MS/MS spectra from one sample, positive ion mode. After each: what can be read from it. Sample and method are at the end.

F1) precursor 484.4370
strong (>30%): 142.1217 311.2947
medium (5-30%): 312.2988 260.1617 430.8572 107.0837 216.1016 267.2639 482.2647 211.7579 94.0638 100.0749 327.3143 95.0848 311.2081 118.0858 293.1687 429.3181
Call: Best ion formula, uncertain: C29H58NO4+. Estimated probability 0.60. Eluted at 661 s.

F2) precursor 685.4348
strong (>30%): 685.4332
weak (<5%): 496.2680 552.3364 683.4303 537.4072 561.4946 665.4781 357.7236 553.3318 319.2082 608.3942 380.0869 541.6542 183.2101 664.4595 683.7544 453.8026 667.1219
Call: The ion is C42H63NaO4P+. This ion alone may not settle the call. Eluted at 769 s.

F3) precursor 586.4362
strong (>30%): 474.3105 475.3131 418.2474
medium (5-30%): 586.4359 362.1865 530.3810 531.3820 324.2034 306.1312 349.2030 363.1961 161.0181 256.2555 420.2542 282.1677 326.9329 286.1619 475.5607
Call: Best ion formula, uncertain: C38H56N3O2+. A better scan would help confirm this. Estimated probability 0.88. Eluted at 702 s.

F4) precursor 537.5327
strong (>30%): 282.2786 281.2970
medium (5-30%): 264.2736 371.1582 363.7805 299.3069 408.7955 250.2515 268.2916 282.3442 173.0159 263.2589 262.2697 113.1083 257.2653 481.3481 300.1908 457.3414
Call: Ion C34H69N2O2+, likely [M+H]+ of C34H68N2O2; structure open. A better scan would help confirm this. Estimated probability 0.70. Eluted at 683 s.
Candidates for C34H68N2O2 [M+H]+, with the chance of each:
- N-[2-(hexadecanoylamino)ethyl]hexadecanamide, CCCCCCCCCCCCCCCC(=O)NCCNC(=O)CCCCCCCCCCCCCCC: 24%
- other: 76%

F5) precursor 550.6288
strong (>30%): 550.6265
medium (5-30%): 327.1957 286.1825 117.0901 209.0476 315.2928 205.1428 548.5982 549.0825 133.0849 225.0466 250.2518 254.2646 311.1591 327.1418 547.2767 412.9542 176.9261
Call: Best ion formula, uncertain: C38H80N+. Eluted at 758 s.

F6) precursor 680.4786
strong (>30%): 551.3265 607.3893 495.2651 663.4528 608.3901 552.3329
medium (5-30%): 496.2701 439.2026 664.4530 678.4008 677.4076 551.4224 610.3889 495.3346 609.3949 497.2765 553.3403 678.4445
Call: Precursor loses NH3 to 663.4528. Best ion formula, uncertain: C42H67NO4P+. Estimated probability 0.58. Eluted at 769 s.

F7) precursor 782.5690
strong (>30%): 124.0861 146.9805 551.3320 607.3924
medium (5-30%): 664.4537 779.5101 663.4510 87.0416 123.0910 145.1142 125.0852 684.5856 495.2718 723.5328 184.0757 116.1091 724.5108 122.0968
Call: Tentatively the lipid PC 34:1 (C42H82NO8P, [M+Na]+). A better scan would help confirm this. Estimated probability 0.62. Eluted at 782 s.

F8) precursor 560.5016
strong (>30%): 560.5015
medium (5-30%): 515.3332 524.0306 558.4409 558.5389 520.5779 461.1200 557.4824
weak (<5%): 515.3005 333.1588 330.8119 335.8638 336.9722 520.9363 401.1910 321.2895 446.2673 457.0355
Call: The ion is C34H67NNaO3+. This ion alone may not settle the call. Eluted at 752 s.

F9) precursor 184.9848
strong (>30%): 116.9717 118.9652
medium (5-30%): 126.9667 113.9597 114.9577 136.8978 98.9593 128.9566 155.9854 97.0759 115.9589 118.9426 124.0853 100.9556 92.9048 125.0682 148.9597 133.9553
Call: Likely inorganic or metal-containing ion. A better scan would help confirm this. Estimated probability 0.77. Eluted at 805 s.

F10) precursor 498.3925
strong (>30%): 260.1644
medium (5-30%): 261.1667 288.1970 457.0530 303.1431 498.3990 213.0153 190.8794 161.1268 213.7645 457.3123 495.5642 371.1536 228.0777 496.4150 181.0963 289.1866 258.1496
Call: The ion is C32H52NO3+. A better scan would help confirm this. Estimated probability 0.90. Eluted at 691 s.

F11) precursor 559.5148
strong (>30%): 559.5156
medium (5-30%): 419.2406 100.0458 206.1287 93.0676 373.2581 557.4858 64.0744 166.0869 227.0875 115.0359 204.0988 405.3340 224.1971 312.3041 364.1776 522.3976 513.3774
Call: Best ion formula, uncertain: C34H68N2NaO2+. This ion alone may not settle the call. Eluted at 625 s.

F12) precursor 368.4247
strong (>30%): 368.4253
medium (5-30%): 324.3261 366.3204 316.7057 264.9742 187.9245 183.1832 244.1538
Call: Best ion formula, uncertain: C25H54N+. Eluted at 769 s.

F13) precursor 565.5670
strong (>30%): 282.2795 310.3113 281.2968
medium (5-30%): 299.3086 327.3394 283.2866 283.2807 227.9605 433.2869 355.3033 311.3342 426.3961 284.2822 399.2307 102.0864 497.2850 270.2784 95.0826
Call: Best ion formula, uncertain: C36H73N2O2+. Estimated probability 0.60. Eluted at 654 s.
Candidates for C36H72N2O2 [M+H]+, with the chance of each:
- N-[2-(hexadecanoylamino)ethyl]octadecanamide, CCCCCCCCCCCCCCCCCC(=O)NCCNC(=O)CCCCCCCCCCCCCCC: 29%
- N-[4-(hexadecanoylamino)butyl]hexadecanamide, CCCCCCCCCCCCCCCC(=O)NCCCCNC(=O)CCCCCCCCCCCCCCC: 7%
- other: 64%

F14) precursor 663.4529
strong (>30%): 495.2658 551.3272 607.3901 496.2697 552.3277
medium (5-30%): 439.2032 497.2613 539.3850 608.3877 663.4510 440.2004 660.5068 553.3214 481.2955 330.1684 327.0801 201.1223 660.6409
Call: Precursor loses C4H8 to 607.3901. Tentatively Tris(2,4-di-tert-butylphenyl)phosphate, CC(C)(C)c1ccc(OP(=O)(Oc2ccc(C(C)(C)C)cc2C(C)(C)C)Oc2ccc(C(C)(C)C)cc2C(C)(C)C)c(C(C)(C)C)c1 or a related isomer (C42H63O4P, [M+H]+). Likely class: Organic phosphoric acids and derivatives. Estimated probability 0.58. Eluted at 769 s.
Candidates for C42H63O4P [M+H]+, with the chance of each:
- Tris(2,4-di-tert-butylphenyl)phosphate, CC(C)(C)c1ccc(OP(=O)(Oc2ccc(C(C)(C)C)cc2C(C)(C)C)Oc2ccc(C(C)(C)C)cc2C(C)(C)C)c(C(C)(C)C)c1: 43%
- tris(2,6-ditert-butylphenyl) phosphate, CC(C)(C)c1cccc(C(C)(C)C)c1OP(=O)(Oc1c(C(C)(C)C)cccc1C(C)(C)C)Oc1c(C(C)(C)C)cccc1C(C)(C)C: 4%
- tris(2,5-ditert-butylphenyl) phosphate, CC(C)(C)c1ccc(C(C)(C)C)c(OP(=O)(Oc2cc(C(C)(C)C)ccc2C(C)(C)C)Oc2cc(C(C)(C)C)ccc2C(C)(C)C)c1: 3%
- other: 50%

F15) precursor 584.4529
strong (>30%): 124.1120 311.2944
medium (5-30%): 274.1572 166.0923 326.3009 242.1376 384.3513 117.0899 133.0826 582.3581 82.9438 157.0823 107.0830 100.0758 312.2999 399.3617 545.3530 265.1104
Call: Small ions: 124.1120 C8H14N+. Eluted at 652 s.

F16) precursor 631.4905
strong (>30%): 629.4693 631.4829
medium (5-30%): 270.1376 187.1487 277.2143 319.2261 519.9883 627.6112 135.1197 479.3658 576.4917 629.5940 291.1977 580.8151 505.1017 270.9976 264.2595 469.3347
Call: Tentative formulas, best first: C34H67N2O8+ 0.08. Eluted at 671 s.

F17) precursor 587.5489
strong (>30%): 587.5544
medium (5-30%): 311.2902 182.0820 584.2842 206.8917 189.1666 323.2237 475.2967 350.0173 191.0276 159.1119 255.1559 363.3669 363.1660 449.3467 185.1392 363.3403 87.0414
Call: Best ion formula, uncertain: C36H72N2NaO2+. This ion alone may not settle the call. Some main peaks are unassigned, so the spectrum may be mixed. Eluted at 659 s.

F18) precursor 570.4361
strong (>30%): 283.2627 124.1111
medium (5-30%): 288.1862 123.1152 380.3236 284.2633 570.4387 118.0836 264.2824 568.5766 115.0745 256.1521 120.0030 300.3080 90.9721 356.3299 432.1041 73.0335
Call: Fragment formulas: 283.2627 C18H35O2+, 124.1111 C8H14N+, 115.0745 C6H11O2+. Best ion formula, uncertain: C32H60NO7+. Estimated probability 0.60. Eluted at 660 s.

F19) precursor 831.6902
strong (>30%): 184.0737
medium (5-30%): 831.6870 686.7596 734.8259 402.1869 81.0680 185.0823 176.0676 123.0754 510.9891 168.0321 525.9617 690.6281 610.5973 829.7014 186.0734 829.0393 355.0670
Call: Best ion formula, uncertain: C47H96N2O7P+. A better scan would help confirm this. Estimated probability 0.72. Eluted at 800 s.

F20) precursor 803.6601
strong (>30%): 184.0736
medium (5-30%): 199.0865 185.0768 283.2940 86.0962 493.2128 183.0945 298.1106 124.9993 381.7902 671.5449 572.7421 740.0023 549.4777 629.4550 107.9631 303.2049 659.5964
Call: Peaks explained: 671.5449 C38H76N2O5P+, 199.0865 C12H11N2O+, 184.0736 C5H15NO4P+, 86.0962 C5H12N+. Best ion formula, uncertain: C45H92N2O7P+. Eluted at 802 s.

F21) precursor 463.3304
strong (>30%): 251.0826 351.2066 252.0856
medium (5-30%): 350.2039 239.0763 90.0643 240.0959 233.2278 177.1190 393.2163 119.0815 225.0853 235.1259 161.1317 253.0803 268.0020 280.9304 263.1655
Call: Fragment formulas: 351.2066 C22H27N2O2+, 251.0826 C15H11N2O2+, 233.2278 C17H29+. Best ion formula, uncertain: C30H43N2O2+. Estimated probability 0.58. Eluted at 675 s.
Candidates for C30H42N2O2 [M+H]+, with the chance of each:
- 1,4-bis(2-ethylhexylamino)anthracene-9,10-dione, CCCCC(CC)CNc1ccc(NCC(CC)CCCC)c2c1C(=O)c1ccccc1C2=O: 29%
- 1,4-bis(octylamino)anthracene-9,10-dione, CCCCCCCCNc1ccc(NCCCCCCCC)c2c1C(=O)c1ccccc1C2=O: 8%
- 1-(2-ethylhexylamino)-4-(octylamino)anthracene-9,10-dione, CCCCCCCCNc1ccc(NCC(CC)CCCC)c2c1C(=O)c1ccccc1C2=O: 4%
- other: 59%

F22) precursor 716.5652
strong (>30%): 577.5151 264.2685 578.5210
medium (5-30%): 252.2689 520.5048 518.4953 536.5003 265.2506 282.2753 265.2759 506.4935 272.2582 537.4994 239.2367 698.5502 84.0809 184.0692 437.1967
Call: Precursor loses H2O to 698.5502, C6H12O6 to 536.5003. Ion C40H78NO9+, likely [M+H]+ of C40H77NO9; structure open. Estimated probability 0.97. Eluted at 636 s.

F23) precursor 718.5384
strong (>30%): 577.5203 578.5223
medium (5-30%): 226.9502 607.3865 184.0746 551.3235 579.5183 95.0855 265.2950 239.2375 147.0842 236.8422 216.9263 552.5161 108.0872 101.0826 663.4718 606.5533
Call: Precursor loses C2H8NO4P to 577.5203. The ion is C39H77NO8P+. Eluted at 790 s.

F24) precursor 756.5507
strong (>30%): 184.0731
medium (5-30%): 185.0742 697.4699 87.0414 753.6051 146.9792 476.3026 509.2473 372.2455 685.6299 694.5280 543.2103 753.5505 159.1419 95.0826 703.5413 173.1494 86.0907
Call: Ion C42H79NO8P+, likely [M+H]+ of C42H78NO8P; structure open. Eluted at 686 s.

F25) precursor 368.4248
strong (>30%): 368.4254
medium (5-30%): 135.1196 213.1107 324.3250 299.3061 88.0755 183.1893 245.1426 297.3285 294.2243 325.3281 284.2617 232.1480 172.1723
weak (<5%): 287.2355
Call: Best ion formula, uncertain: C25H54N+. A better scan would help confirm this. Eluted at 635 s.

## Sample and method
Study organism: Homo sapiens
Instrument: maXis
Preparation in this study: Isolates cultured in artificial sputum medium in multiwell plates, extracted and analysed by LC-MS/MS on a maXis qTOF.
Material: culture
Medium: artificial sputum medium
Dataset: CF Strains ASM Media
Tags: Cystic Fibrosis, isolates, pathogen
